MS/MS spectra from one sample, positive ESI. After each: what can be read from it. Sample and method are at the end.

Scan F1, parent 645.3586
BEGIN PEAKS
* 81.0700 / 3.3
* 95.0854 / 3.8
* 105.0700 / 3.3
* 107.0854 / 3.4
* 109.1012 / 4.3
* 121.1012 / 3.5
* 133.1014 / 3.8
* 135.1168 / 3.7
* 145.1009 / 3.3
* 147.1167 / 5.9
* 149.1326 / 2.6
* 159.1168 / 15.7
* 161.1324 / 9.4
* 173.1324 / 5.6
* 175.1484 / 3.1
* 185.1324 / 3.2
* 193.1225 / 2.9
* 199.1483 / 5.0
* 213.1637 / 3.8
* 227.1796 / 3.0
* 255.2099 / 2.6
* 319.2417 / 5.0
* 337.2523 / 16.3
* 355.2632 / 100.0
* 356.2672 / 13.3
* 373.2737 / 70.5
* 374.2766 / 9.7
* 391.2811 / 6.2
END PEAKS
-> By mass alone: 173.1324 C13H17+, 161.1324 C12H17+, 159.1168 C12H15+, 147.1167 C11H15+. Tentative formulas, best first: C31H53N2O12+ (100% of fragment height). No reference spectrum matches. Elutes at 4.4 min.

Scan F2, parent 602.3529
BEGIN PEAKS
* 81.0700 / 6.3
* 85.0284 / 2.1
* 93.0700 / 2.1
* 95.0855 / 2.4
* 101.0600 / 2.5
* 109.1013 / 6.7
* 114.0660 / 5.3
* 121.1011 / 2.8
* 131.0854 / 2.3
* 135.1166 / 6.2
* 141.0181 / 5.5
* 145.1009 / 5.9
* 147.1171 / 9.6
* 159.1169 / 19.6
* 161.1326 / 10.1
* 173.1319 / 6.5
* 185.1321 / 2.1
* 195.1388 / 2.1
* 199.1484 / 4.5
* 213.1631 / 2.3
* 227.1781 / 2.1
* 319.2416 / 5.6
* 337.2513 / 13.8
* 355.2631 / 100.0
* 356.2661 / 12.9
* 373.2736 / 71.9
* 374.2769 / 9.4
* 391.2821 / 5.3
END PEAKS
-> The ion is C30H52NO11+. Elutes at 4.4 min.

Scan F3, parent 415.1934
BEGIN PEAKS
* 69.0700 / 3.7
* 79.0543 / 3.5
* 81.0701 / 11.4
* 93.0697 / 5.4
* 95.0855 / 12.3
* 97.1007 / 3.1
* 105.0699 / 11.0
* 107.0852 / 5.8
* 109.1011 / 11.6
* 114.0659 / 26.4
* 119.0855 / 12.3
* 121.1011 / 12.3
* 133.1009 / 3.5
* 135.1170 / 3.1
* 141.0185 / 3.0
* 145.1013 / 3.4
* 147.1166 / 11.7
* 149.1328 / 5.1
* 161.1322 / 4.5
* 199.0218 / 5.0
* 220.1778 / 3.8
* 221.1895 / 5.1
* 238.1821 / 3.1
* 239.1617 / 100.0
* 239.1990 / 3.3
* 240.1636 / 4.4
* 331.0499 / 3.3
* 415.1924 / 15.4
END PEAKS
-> Ion C18H32NaO9+, likely [M+Na]+ of C18H32O9; structure open. Another ion of the same compound would help confirm this. Elutes at 4.4 min.
Peaks:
m/z 81.0701 C6H9+
m/z 93.0697 C7H9+
m/z 95.0855 C7H11+
m/z 105.0699 C8H9+
m/z 107.0852 C8H11+
m/z 109.1011 C8H13+
m/z 119.0855 C9H11+
m/z 121.1011 C9H13+
m/z 147.1166 C11H15+
m/z 149.1328 C11H17+
m/z 161.1322 C12H17+
m/z 199.0218 C6H8NaO6+
m/z 221.1895 C15H25O+ (C3H7NaO8 lost)
m/z 239.1617 C12H24NaO3+ (C6H8O6 lost)
m/z 415.1924 C18H32NaO9+ precursor

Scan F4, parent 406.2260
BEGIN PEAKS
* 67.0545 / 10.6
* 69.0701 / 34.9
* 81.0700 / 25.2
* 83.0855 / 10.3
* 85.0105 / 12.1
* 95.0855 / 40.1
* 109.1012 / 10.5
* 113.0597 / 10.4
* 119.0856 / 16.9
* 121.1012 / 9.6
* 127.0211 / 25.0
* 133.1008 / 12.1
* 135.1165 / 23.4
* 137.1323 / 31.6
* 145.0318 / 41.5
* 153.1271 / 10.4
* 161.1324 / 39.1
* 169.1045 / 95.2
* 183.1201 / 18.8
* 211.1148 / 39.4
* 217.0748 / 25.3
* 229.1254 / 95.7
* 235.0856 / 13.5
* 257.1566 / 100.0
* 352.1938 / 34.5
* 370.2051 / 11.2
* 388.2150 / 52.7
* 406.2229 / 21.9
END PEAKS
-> Mass differences fit H2O to 388.2150, 2 H2O to 370.2051, 3 H2O to 352.1938. By mass alone: 161.1324 C12H17+, 153.1271 C10H17O+, 137.1323 C10H17+, 135.1165 C10H15+, 133.1008 C10H13+, 121.1012 C9H13+, 119.0856 C9H11+, 113.0597 C6H9O2+, 109.1012 C8H13+, 95.0855 C7H11+, 83.0855 C6H11+, 81.0700 C6H9+, 69.0701 C5H9+, 67.0545 C5H7+. Tentative formulas, best first: C19H36NO6S+ (93% of fragment height). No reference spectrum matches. Elutes at 4.4 min.

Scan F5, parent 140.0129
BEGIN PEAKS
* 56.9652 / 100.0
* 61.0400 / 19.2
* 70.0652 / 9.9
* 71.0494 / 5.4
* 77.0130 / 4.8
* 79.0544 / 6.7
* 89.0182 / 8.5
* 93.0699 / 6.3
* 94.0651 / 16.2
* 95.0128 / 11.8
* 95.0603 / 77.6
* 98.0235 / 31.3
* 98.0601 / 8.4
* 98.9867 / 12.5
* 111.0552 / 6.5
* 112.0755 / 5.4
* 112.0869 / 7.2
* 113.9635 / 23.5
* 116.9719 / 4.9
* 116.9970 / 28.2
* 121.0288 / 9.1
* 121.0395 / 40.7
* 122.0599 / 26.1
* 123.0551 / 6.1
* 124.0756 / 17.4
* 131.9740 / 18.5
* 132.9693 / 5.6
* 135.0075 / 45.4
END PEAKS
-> Formula: undetermined. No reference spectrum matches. Elutes at 4.4 min.

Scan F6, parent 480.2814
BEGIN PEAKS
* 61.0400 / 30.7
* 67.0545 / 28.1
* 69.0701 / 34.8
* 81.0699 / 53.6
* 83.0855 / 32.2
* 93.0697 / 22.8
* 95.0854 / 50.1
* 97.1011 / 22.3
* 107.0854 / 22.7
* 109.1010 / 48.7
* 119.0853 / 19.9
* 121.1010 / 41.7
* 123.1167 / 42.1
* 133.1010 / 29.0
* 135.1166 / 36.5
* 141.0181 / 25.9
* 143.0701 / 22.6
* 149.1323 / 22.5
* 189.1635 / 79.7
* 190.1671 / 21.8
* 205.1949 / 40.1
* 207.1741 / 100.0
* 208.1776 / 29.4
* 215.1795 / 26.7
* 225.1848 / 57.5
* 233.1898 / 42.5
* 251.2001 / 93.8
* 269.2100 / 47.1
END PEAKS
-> Ion formula probably C22H42NO10+. This scan alone may not settle the call. Elutes at 4.4 min.
Peaks:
m/z 67.0545 C5H7+
m/z 69.0701 C5H9+
m/z 81.0699 C6H9+
m/z 83.0855 C6H11+
m/z 93.0697 C7H9+
m/z 95.0854 C7H11+
m/z 97.1011 C7H13+
m/z 107.0854 C8H11+
m/z 109.1010 C8H13+
m/z 119.0853 C9H11+
m/z 121.1010 C9H13+
m/z 123.1167 C9H15+
m/z 133.1010 C10H13+
m/z 135.1166 C10H15+
m/z 141.0181 C6H5O4+
m/z 143.0701 C7H11O3+
m/z 149.1323 C11H17+
m/z 189.1635 C14H21+
m/z 205.1949 C15H25+
m/z 207.1741 C14H23O+
m/z 215.1795 C16H23+
m/z 225.1848 C14H25O2+
m/z 233.1898 C16H25O+
m/z 251.2001 C16H27O2+
m/z 269.2100 C16H29O3+

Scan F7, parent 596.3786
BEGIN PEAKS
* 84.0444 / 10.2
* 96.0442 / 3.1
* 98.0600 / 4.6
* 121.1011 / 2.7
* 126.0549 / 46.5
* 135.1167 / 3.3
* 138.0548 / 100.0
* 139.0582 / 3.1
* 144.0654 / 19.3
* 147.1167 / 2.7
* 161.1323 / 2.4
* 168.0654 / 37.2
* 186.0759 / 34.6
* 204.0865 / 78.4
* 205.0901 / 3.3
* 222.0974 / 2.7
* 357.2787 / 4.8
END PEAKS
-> Tentatively CC(=O)NC1C(OC2CC3C4CCC(C(C)CCC(=O)O)C4(C)CCC3C3(C)CCC(O)CC23)OC(CO)C(O)C1O or a related isomer (C32H53NO9, [M+H]+). Class: Steroids and steroid derivatives. Elutes at 4.4 min.
Chance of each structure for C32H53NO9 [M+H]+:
CC(=O)NC1C(OC2CC3C4CCC(C(C)CCC(=O)O)C4(C)CCC3C3(C)CCC(O)CC23)OC(CO)C(O)C1O, p=0.11
CC(=O)NC1C(OC2CCC3(C)C(C2)CC(O)C2C3CCC3(C)C(C(C)CCC(=O)O)CCC23)OC(CO)C(O)C1O, p=0.08
CC(=O)NC1C(OC2CC3CC(O)CCC3(C)C3CCC4(C)C(C(C)CCC(=O)O)CCC4C23)OC(CO)C(O)C1O, p=0.05
CC(=O)NC1C(OC2CCC3(C)C(CCC4C3CC(O)C3(C)C(C(C)CCC(=O)O)CCC43)C2)OC(CO)C(O)C1O, p=0.05
CC(=O)NC1C(OC2CCC3(C)C(C2)C(O)CC2C4CCC(C(C)CCC(=O)O)C4(C)CCC23)OC(CO)C(O)C1O, p=0.04
not listed, p=0.67
Peaks:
m/z 84.0444 C4H6NO+
m/z 98.0600 C5H8NO+
m/z 126.0549 C6H8NO2+
m/z 138.0548 C7H8NO2+
m/z 144.0654 C6H10NO3+
m/z 168.0654 C8H10NO3+
m/z 186.0759 C8H12NO4+
m/z 204.0865 C8H14NO5+
m/z 357.2787 C24H37O2+

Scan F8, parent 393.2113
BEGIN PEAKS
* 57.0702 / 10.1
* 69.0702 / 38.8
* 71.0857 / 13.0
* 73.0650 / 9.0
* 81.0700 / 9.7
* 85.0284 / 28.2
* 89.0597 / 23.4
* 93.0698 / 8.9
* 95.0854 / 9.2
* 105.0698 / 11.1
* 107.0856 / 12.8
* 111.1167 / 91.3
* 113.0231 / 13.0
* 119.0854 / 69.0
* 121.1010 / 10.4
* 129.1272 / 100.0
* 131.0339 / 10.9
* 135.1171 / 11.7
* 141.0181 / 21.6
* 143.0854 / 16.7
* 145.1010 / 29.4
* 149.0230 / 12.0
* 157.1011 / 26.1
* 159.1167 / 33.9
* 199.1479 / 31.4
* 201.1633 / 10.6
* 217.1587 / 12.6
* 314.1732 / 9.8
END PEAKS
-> Ion C18H33O9+, likely [M+H]+ of C18H32O9; structure open. Elutes at 4.4 min.
Peaks:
m/z 57.0702 C4H9+
m/z 69.0702 C5H9+
m/z 71.0857 C5H11+
m/z 73.0650 C4H9O+
m/z 81.0700 C6H9+
m/z 85.0284 C4H5O2+
m/z 89.0597 C4H9O2+
m/z 93.0698 C7H9+
m/z 95.0854 C7H11+
m/z 105.0698 C8H9+
m/z 107.0856 C8H11+
m/z 111.1167 C8H15+
m/z 113.0231 C5H5O3+
m/z 119.0854 C9H11+
m/z 121.1010 C9H13+
m/z 129.1272 C8H17O+
m/z 131.0339 C5H7O4+
m/z 135.1171 C10H15+
m/z 141.0181 C6H5O4+
m/z 143.0854 C11H11+
m/z 145.1010 C11H13+
m/z 149.0230 C8H5O3+
m/z 157.1011 C12H13+
m/z 159.1167 C12H15+
m/z 199.1479 C15H19+ (C3H14O9 lost)
m/z 201.1633 C15H21+ (C3H12O9 lost)
m/z 217.1587 C15H21O+ (C3H12O8 lost)

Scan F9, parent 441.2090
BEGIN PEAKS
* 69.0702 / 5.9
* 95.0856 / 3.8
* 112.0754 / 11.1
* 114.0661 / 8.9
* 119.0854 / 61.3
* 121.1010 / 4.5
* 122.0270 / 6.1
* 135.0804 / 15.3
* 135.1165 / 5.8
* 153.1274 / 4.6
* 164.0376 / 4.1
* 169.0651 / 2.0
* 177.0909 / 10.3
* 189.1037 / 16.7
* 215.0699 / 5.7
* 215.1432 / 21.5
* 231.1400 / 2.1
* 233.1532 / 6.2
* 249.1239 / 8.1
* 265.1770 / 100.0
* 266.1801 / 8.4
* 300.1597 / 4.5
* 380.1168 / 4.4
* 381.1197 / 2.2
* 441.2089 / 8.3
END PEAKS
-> Ion C20H34NaO9+, likely [M+Na]+ of C20H34O9; structure open. This scan alone may not settle the call. Elutes at 4.4 min.
Peaks:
m/z 69.0702 C5H9+
m/z 119.0854 C9H11+
m/z 121.1010 C9H13+
m/z 135.0804 C9H11O+
m/z 135.1165 C10H15+
m/z 153.1274 C10H17O+
m/z 177.0909 C11H13O2+
m/z 215.0699 C13H11O3+
m/z 215.1432 C15H19O+
m/z 233.1532 C15H21O2+
m/z 265.1770 C14H26NaO3+ (C6H8O6 lost)
m/z 441.2089 C20H34NaO9+ precursor

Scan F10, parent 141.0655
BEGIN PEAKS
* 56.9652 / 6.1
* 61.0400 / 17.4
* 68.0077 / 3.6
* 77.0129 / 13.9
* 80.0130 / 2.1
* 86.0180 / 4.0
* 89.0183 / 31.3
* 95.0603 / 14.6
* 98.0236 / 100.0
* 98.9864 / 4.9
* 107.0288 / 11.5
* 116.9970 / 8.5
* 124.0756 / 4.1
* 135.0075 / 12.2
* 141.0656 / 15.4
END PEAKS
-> Ion C6H9N2O2+, likely [M+H]+ of C6H8N2O2; structure open. Elutes at 4.4 min.
Peaks:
m/z 77.0129 C4HN2+ (C2H8O2 lost)
m/z 95.0603 C5H7N2+ (CH2O2 lost)
m/z 98.0236 C4H4NO2+ (C2H5N lost)
m/z 141.0656 C6H9N2O2+ precursor

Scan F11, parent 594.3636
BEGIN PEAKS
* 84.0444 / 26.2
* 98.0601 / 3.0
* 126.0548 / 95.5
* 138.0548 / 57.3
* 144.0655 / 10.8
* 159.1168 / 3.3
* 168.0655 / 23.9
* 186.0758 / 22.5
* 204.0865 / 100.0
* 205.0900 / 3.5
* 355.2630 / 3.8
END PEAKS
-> Tentatively CC(=O)NC1C(OC2C=C3CC(O)CCC3(C)C3CCC4(C)C(C(C)CCC(=O)O)CCC4C23)OC(CO)C(O)C1O or a related isomer (C32H51NO9, [M+H]+). Class: Steroids and steroid derivatives. Elutes at 4.4 min.
Chance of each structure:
CC(=O)NC1C(OC2C=C3CC(O)CCC3(C)C3CCC4(C)C(C(C)CCC(=O)O)CCC4C23)OC(CO)C(O)C1O as [M+H]+, p=0.34
CC(=O)NC1C(OC2CCC3(C)C(C2)C(O)C(O)C2C4CCC(C(C)CCC(=O)O)C4(C)CCC23)OC(CO)C(O)C1O as [M+H-H2O]+, p=0.08
not listed, p=0.58
Peaks:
m/z 84.0444 C4H6NO+
m/z 126.0548 C6H8NO2+
m/z 138.0548 C7H8NO2+
m/z 144.0655 C6H10NO3+
m/z 168.0655 C8H10NO3+
m/z 186.0758 C8H12NO4+
m/z 204.0865 C8H14NO5+

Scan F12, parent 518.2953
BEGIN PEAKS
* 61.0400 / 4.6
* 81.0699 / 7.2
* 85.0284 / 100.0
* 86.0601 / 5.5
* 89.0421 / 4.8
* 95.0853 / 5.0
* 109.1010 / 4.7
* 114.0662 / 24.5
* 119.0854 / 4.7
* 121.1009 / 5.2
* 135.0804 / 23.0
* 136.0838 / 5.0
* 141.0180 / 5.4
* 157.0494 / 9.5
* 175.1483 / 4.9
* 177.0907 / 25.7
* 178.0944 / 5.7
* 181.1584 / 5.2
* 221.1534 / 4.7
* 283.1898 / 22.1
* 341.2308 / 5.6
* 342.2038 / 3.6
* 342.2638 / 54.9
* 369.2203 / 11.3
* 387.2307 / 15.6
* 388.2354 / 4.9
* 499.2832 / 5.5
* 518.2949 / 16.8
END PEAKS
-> Mass differences fit C6H8O6 to 342.2638. By mass alone: 135.0804 C9H11O+, 121.1009 C9H13+, 114.0662 C4H8N3O+, 95.0853 C7H11+, 86.0601 C4H8NO+, 85.0284 C4H5O2+, 81.0699 C6H9+. Formula: undetermined. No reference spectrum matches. Elutes at 4.4 min.

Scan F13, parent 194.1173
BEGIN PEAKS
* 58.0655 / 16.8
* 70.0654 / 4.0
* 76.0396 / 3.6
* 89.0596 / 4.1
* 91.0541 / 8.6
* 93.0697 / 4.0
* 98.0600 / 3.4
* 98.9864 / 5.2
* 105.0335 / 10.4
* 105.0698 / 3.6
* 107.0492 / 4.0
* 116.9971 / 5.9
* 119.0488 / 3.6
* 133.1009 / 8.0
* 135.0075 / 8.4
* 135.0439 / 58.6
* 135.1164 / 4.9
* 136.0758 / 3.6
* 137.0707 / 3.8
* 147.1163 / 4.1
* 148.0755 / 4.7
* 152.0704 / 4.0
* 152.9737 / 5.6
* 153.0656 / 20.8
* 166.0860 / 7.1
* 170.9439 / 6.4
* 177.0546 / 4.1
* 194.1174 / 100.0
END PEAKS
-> Ion C11H16NO2+, likely [M+H]+ of C11H15NO2; structure open. Elutes at 4.5 min.
Peaks:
m/z 58.0655 C3H8N+ (C8H8O2 lost)
m/z 70.0654 C4H8N+ (C7H8O2 lost)
m/z 76.0396 C2H6NO2+ (C9H10 lost)
m/z 91.0541 C7H7+ (C4H9NO2 lost)
m/z 93.0697 C7H9+ (C4H7NO2 lost)
m/z 98.0600 C5H8NO+ (C6H8O lost)
m/z 105.0335 C7H5O+ (C4H11NO lost)
m/z 105.0698 C8H9+ (C3H7NO2 lost)
m/z 107.0492 C7H7O+ (C4H9NO lost)
m/z 119.0488 C8H7O+ (C3H9NO lost)
m/z 133.1009 C10H13+ (CH3NO2 lost)
m/z 135.0439 C8H7O2+ (C3H9N lost)
m/z 135.1164 C10H15+ (CHNO2 lost)
m/z 136.0758 C8H10NO+ (C3H6O lost)
m/z 148.0755 C9H10NO+ (C2H6O lost)
m/z 152.0704 C8H10NO2+ (C3H6 lost)
m/z 166.0860 C9H12NO2+ (C2H4 lost)
m/z 194.1174 C11H16NO2+ precursor

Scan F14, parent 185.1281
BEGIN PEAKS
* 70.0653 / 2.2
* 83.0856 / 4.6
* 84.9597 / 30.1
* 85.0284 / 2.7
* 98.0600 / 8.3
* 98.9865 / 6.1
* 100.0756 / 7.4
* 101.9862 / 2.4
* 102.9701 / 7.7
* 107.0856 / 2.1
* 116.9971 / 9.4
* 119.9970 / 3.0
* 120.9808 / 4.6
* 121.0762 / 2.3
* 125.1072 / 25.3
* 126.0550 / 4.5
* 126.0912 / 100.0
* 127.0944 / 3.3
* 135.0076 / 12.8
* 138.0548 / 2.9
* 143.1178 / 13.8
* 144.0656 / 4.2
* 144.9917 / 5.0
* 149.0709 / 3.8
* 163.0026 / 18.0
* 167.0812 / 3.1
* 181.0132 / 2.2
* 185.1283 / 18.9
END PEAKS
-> Ion C9H17N2O2+, likely [M+H]+ of C9H16N2O2; structure open. Elutes at 4.5 min.
Chance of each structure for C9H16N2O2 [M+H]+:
N-[3-(2-oxopyrrolidin-1-yl)propyl]acetamide, CC(=O)NCCCN1CCCC1=O, p=0.46
not listed, p=0.54
Peaks:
m/z 83.0856 C6H11+ (C3H6N2O2 lost)
m/z 98.0600 C5H8NO+ (C4H9NO lost)
m/z 100.0756 C5H10NO+ (C4H7NO lost)
m/z 125.1072 C7H13N2+ (C2H4O2 lost)
m/z 126.0550 C6H8NO2+ (C3H9N lost)
m/z 126.0912 C7H12NO+ (C2H5NO lost)
m/z 143.1178 C7H15N2O+ (C2H2O lost)
m/z 185.1283 C9H17N2O2+ precursor

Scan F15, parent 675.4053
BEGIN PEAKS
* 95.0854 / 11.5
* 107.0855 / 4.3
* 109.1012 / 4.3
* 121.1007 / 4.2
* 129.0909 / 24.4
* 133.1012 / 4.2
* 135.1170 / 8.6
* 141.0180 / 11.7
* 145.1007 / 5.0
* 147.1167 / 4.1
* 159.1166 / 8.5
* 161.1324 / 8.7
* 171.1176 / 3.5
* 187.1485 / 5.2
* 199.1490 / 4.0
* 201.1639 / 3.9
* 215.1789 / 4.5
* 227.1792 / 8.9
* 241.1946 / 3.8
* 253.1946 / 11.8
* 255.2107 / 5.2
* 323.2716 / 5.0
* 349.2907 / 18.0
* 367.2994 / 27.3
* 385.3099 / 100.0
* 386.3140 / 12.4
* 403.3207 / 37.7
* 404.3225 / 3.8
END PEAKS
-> By mass alone: 161.1324 C12H17+, 159.1166 C12H15+, 135.1170 C10H15+, 129.0909 C7H13O2+, 95.0854 C7H11+. Tentative formulas, best first: C36H60NaO10+ (94% of fragment height). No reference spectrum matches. Elutes at 4.5 min.

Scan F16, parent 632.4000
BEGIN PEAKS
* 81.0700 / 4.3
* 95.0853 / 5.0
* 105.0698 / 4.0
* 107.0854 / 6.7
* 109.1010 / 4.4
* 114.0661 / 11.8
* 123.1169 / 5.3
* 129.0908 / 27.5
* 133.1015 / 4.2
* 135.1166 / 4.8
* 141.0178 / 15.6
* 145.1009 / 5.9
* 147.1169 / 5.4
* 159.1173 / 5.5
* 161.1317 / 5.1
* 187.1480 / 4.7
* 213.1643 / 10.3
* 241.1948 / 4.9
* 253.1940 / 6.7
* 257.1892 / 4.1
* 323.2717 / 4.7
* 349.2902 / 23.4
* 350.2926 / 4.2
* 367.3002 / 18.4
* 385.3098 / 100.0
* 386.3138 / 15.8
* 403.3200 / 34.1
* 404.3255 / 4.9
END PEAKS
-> Ion C32H58NO11+, likely [M+NH4]+ of C32H54O11; structure open. Elutes at 4.5 min.

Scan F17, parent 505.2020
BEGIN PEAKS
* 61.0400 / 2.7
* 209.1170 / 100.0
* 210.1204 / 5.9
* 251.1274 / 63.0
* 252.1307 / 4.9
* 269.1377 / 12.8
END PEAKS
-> Tentative formulas, best first: C21H33N2O12+ (100% of fragment height). Under C21H33N2O12+: assigned ions: 269.1377 C14H21O5+, 251.1274 C14H19O4+, 209.1170 C12H17O3+. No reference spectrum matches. Elutes at 4.5 min.

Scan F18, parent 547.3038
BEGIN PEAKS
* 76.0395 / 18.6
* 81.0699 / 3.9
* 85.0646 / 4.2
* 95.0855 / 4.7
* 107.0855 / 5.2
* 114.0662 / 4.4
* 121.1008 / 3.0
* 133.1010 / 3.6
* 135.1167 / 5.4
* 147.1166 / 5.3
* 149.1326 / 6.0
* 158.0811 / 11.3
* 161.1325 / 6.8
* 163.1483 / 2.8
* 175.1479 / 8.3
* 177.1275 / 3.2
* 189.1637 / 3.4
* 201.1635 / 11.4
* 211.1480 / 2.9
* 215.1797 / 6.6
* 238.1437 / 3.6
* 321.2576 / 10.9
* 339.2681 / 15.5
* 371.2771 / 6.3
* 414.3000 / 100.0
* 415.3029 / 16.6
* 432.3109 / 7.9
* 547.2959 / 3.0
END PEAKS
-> The ion is C26H47N2O8S+. Elutes at 4.5 min.

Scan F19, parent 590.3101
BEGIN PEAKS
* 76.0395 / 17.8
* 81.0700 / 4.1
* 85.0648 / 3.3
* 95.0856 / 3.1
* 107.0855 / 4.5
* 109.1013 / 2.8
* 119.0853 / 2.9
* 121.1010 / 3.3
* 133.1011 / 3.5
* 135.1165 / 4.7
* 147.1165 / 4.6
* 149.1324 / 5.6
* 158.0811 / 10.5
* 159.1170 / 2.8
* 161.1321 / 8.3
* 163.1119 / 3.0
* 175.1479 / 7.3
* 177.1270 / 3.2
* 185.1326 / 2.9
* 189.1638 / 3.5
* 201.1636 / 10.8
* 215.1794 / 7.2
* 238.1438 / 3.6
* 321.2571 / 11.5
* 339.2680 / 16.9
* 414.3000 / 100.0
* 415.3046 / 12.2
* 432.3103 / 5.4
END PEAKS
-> Tentative formulas, best first: C35H44NO7+ (94% of fragment height). Under C35H44NO7+: fragments: 339.2680 C24H35O+, 321.2571 C24H33+, 215.1794 C16H23+, 201.1636 C15H21+, 175.1479 C13H19+, 161.1321 C12H17+, 158.0811 C7H12NO3+, 149.1324 C11H17+, 147.1165 C11H15+, 135.1165 C10H15+, 107.0855 C8H11+, 81.0700 C6H9+, 76.0395 C2H6NO2+. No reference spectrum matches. Elutes at 4.5 min.

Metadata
Sample origin: Homo sapiens
MS platform: Q Exactive
Preparation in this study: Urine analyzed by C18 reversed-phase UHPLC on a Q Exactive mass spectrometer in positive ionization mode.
Material: urine
Clinical group: type 1 diabetes
Method: C18 RP-UHPLC positive mode, Q Exactive
Dataset: SEED Grants - - Urine
Accession: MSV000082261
